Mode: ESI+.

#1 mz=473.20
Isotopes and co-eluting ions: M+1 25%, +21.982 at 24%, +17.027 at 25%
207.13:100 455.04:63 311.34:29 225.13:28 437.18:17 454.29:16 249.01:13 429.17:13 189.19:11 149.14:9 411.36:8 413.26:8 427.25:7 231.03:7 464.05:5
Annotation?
Best ion formula, uncertain: C22H33O11+. This spectrum alone may not be enough to confirm it. Observed at 22.0 min. Energy setting: 35.

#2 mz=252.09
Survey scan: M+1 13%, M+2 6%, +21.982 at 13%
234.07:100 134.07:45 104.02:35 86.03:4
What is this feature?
Best ion formula, uncertain: C12H14NO5+. This spectrum alone may not be enough to confirm it. Observed at 22.0 min. Energy setting: 35.

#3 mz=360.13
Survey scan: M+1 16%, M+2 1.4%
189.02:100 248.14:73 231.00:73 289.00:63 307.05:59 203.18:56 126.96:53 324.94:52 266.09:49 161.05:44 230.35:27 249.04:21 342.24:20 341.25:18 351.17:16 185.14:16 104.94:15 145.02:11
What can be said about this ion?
Best ion formula, uncertain: C15H22NO9+. This spectrum alone may not be enough to confirm it. Observed at 22.0 min. Energy setting: 35.

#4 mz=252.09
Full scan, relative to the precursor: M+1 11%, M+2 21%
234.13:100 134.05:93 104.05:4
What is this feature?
Best ion formula, uncertain: C12H14NO5+. This spectrum alone may not be enough to confirm it. Observed at 22.1 min. Energy setting: 35.

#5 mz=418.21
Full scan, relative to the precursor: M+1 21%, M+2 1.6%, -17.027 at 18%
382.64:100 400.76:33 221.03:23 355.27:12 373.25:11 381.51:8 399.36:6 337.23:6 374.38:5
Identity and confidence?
Best ion formula, uncertain: C19H32NO9+. This spectrum alone may not be enough to confirm it. Observed at 22.1 min. Energy setting: 35.

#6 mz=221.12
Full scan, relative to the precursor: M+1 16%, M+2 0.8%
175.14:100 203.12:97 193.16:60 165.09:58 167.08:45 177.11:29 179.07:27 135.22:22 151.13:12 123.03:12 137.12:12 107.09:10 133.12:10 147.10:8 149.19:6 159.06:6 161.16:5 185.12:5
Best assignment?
Best ion formula, uncertain: C13H17O3+. This spectrum alone may not be enough to confirm it. Observed at 22.1 min. Energy setting: 35.

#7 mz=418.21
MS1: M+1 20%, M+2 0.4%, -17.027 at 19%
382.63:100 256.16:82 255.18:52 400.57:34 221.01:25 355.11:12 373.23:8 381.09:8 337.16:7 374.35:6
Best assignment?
Best ion formula, uncertain: C19H32NO9+. This spectrum alone may not be enough to confirm it. Observed at 22.1 min. Energy setting: 35.

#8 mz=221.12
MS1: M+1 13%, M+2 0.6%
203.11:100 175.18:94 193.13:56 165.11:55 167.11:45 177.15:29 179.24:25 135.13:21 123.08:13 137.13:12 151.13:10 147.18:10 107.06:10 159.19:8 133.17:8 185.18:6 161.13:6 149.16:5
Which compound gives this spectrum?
Best ion formula, uncertain: C13H17O3+. This spectrum alone may not be enough to confirm it. Observed at 22.1 min. Energy setting: 35.

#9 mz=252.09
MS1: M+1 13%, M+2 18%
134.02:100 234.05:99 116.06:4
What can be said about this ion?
Best ion formula, uncertain: C12H14NO5+. This spectrum alone may not be enough to confirm it. (p = 0.73). Observed at 22.2 min. Energy setting: 35.

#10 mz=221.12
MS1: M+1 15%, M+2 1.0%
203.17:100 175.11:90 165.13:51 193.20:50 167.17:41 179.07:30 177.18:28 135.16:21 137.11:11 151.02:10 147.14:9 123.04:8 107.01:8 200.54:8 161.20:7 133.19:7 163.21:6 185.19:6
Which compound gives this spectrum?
Best ion formula, uncertain: C13H17O3+. This spectrum alone may not be enough to confirm it. Observed at 22.2 min. Energy setting: 35.

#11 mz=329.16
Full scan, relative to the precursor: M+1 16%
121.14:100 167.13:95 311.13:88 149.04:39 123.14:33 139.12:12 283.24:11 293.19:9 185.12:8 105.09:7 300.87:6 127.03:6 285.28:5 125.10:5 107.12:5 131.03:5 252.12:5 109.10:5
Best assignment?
Best ion formula, uncertain: C16H25O7+. This spectrum alone may not be enough to confirm it. Observed at 22.4 min. Energy setting: 35.

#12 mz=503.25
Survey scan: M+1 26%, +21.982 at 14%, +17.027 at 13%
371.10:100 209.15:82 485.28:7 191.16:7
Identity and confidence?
Best ion formula, uncertain: C24H39O11+. This spectrum alone may not be enough to confirm it. Observed at 22.4 min. Energy setting: 35.

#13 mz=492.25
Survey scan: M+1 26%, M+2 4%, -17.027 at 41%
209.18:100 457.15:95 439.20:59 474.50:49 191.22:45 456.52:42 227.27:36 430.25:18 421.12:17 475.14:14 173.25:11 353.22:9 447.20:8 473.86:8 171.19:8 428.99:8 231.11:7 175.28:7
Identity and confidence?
Best ion formula, uncertain: C22H38NO11+. This spectrum alone may not be enough to confirm it. Observed at 22.4 min. Energy setting: 35.

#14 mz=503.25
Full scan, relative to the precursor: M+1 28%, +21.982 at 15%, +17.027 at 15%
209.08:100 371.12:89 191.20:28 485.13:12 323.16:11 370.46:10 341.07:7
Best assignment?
Best ion formula, uncertain: C24H39O11+. This spectrum alone may not be enough to confirm it. Observed at 22.4 min. Energy setting: 35.

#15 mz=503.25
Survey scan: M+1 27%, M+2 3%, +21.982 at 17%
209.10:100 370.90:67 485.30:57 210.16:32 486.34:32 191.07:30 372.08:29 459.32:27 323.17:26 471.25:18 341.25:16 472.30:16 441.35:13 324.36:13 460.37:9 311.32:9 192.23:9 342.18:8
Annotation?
Best ion formula, uncertain: C24H39O11+. This spectrum alone may not be enough to confirm it. Observed at 22.5 min. Energy setting: 35.

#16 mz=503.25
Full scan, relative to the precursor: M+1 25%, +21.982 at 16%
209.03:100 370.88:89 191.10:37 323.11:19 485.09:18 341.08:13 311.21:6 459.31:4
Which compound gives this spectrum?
Best ion formula, uncertain: C24H39O11+. This spectrum alone may not be enough to confirm it. Observed at 22.6 min. Energy setting: 35.

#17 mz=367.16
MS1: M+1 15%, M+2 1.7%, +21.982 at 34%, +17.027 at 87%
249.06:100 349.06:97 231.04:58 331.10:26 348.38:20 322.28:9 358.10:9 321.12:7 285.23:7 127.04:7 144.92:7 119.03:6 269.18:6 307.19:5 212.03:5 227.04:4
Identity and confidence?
Best ion formula, uncertain: C16H23N4O6+. This spectrum alone may not be enough to confirm it. Observed at 22.8 min. Energy setting: 35.

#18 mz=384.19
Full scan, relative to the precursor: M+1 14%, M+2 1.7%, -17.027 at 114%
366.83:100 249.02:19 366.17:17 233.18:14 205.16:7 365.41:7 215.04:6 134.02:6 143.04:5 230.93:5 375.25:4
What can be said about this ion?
Best ion formula, uncertain: C16H26N5O6+. This spectrum alone may not be enough to confirm it. Observed at 22.9 min. Energy setting: 35.

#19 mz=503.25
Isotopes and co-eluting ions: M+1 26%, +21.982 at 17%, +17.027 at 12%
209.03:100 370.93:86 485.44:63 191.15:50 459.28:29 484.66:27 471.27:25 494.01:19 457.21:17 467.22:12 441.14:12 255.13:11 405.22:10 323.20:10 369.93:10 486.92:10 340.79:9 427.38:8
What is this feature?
Best ion formula, uncertain: C24H39O11+. This spectrum alone may not be enough to confirm it. Observed at 22.9 min. Energy setting: 35.

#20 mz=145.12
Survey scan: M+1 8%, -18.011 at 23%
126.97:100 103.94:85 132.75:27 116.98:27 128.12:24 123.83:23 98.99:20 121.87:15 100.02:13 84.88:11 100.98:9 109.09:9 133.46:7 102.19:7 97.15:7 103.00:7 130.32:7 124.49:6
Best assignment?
Best ion formula, uncertain: C8H17O2+. This spectrum alone may not be enough to confirm it. Observed at 23.0 min. Energy setting: 35.

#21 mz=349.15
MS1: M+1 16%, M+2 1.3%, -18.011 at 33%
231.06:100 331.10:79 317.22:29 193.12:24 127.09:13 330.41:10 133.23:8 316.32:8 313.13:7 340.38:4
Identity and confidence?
Best ion formula, uncertain: C15H25O9+. This spectrum alone may not be enough to confirm it. Observed at 23.1 min. Energy setting: 35.

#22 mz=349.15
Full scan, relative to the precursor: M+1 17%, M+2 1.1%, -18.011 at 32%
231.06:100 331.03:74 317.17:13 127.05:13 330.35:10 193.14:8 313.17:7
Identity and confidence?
Best ion formula, uncertain: C15H25O9+. This spectrum alone may not be enough to confirm it. Observed at 23.2 min. Energy setting: 35.

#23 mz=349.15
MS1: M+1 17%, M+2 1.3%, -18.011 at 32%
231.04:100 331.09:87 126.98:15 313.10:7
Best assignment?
Best ion formula, uncertain: C15H25O9+. This spectrum alone may not be enough to confirm it. Observed at 23.3 min. Energy setting: 35.

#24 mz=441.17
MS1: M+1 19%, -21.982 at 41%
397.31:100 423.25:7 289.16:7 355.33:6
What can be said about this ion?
Best ion formula, uncertain: C19H30NaO10+. This spectrum alone may not be enough to confirm it. Observed at 23.9 min. Energy setting: 35.

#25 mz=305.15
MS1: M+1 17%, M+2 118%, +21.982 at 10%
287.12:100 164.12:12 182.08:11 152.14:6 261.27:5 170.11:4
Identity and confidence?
Best ion formula, uncertain: C16H21N2O4+. This spectrum alone may not be enough to confirm it. Observed at 24.0 min. Energy setting: 35.

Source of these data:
Listed for the study as a whole: Medicago truncatula, blank sample
MS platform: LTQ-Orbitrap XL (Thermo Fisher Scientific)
Sample metadata: organism: Medicago truncatula; cultivar: Jemalong A17; tissue: shoot; treatment: 15N-labeled
Title: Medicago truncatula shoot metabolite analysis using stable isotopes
